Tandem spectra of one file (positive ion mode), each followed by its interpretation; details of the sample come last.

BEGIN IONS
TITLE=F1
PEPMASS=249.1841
105.069 14 C8H9+
119.086 22 C9H11+
121.100 14 C9H13+
135.118 27 C10H15+
147.115 35 C11H15+
149.132 20 C11H17+
163.115 14
165.092 17 C10H13O2+
189.123 14
189.164 25 C14H21+
231.175 17 C16H23O+
247.126 19
247.168 19
249.184 100 precursor
END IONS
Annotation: Likely formula C16H24O2 ([M+H]+, ion C16H25O2+). Confidence 0.83. Elutes at 3.8 min.

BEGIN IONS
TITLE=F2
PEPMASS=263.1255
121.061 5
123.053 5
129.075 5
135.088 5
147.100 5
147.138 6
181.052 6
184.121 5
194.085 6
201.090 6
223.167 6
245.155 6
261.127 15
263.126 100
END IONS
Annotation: Best ion formula, uncertain: C13H20NaO4+. Elutes at 3.0 min.

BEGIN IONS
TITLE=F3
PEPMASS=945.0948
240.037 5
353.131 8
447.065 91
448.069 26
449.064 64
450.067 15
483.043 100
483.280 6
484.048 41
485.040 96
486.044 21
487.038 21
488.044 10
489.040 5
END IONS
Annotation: Best ion formula, uncertain: C40H46Cl6N4NaO4S2+. What was isolated is the M+2 isotope of that ion. Confidence 0.56. Elutes at 6.3 min.

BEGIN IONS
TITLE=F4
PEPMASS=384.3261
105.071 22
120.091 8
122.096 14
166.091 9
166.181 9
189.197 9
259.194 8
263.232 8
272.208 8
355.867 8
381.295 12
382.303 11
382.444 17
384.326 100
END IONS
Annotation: Best ion formula, uncertain: C26H42NO+. Elutes at 8.9 min.

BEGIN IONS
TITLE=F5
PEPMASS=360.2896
105.071 24 C8H9+
106.077 4
122.098 6 C8H12N+
123.104 5
125.102 4
158.964 4
204.139 5 C13H18NO+
235.127 6
328.263 100 C22H34NO+
329.267 17
330.266 5
358.314 8
358.358 6
360.290 14 precursor
END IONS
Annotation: Tentatively Hermitamide A, CCCCCCCC(CC=CCCC(=O)NCCc1ccccc1)OC or a related isomer (C23H37NO2, [M+H]+). Likely class: Fatty Acyls. Confidence 0.63. Elutes at 6.7 min.
Chance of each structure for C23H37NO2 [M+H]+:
Hermitamide A, CCCCCCCC(CC=CCCC(=O)NCCc1ccccc1)OC (0.63)
none of these (0.37)

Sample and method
Organism or sample type: Cyanobacteria
MS platform: maXis
Preparation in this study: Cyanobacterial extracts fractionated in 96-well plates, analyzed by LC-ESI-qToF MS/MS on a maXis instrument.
Method: LC-ESI-qToF MS/MS, maXis
Project: Cyanobacteria
Repository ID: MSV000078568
